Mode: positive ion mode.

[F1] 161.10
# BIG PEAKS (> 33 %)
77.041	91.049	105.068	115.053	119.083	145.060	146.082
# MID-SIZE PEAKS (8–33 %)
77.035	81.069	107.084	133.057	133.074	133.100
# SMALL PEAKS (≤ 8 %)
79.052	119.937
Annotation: Likely inorganic or metal-containing ion. A better scan would help confirm this. (p = 0.78). Eluted at 750 s.

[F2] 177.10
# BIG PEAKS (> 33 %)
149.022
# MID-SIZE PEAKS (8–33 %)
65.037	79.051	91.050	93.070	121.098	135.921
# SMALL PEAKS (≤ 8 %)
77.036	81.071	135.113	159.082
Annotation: Likely inorganic or metal-containing ion. A better scan would help confirm this. (p = 0.78). Eluted at 750 s.

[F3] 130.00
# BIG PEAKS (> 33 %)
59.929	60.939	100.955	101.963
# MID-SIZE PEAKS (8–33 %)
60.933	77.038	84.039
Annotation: Likely inorganic or metal-containing ion. (p = 0.80). Eluted at 750 s.

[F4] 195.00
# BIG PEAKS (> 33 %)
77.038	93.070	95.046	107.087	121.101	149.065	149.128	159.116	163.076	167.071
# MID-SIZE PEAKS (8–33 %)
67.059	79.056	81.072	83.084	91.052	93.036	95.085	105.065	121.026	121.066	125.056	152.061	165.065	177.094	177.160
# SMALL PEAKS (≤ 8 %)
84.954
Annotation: Formula: undetermined. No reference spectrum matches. Eluted at 751 s.

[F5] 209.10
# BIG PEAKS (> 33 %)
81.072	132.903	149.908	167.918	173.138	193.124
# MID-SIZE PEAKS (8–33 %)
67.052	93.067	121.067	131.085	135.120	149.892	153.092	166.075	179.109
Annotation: Likely inorganic or metal-containing ion. A better scan would help confirm this. (p = 0.78). Eluted at 751 s.

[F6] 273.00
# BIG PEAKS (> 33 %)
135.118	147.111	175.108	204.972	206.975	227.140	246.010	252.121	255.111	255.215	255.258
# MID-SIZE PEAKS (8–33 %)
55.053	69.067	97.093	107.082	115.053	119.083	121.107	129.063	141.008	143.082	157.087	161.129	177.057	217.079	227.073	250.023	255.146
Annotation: Formula: undetermined. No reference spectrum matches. Eluted at 751 s.

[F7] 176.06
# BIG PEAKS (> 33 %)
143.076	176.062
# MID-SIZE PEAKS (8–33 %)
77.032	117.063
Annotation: Likely inorganic or metal-containing ion. A better scan would help confirm this. (p = 0.78). Eluted at 751 s.

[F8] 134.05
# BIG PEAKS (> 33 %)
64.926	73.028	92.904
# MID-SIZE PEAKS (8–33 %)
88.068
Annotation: Likely inorganic or metal-containing ion. A better scan would help confirm this. (p = 0.78). Eluted at 752 s.

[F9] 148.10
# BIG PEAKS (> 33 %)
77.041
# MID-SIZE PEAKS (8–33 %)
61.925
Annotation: Likely inorganic or metal-containing ion. A better scan would help confirm this. (p = 0.78). Eluted at 752 s.

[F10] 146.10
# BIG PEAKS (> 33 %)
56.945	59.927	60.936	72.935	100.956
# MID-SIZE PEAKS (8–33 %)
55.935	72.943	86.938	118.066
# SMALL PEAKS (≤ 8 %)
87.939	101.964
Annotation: Likely inorganic or metal-containing ion. (p = 0.80). Eluted at 752 s.

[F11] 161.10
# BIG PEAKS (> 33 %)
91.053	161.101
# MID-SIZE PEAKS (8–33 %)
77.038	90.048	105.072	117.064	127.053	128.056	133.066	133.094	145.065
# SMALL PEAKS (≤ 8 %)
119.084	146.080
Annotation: Likely inorganic or metal-containing ion. A better scan would help confirm this. (p = 0.78). Eluted at 752 s.

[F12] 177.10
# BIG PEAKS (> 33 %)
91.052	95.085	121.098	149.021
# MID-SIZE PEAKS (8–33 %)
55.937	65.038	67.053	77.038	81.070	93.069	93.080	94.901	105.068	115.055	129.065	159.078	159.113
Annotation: Likely inorganic or metal-containing ion. A better scan would help confirm this. (p = 0.78). Eluted at 753 s.

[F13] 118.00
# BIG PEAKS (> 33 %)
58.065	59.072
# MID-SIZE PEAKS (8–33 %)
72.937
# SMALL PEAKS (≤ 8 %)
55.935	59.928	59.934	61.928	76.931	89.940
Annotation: Likely inorganic or metal-containing ion. A better scan would help confirm this. (p = 0.78). Eluted at 753 s.

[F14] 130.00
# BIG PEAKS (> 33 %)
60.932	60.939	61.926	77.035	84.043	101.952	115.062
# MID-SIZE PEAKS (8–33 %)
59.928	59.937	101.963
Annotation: Likely inorganic or metal-containing ion. A better scan would help confirm this. (p = 0.78). Eluted at 753 s.

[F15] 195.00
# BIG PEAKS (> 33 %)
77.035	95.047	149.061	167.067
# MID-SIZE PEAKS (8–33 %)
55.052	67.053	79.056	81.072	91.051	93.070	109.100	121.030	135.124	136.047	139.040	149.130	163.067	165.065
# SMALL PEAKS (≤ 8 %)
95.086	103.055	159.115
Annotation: Formula: undetermined. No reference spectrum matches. Eluted at 753 s.

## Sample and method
Organism or sample type: Mus musculus
Instrument: ABI Sciex 5600 TripleTOF
Preparation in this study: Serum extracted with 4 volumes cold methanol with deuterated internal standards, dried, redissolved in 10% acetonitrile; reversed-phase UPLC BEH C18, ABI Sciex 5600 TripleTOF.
Sample: material: serum; treatment: none (chow diet); genotype: wild type; chromatography: Reversed phase; ACQUITY UPLC BEH C18 (100 x 2.1mm,1.7um)
Title: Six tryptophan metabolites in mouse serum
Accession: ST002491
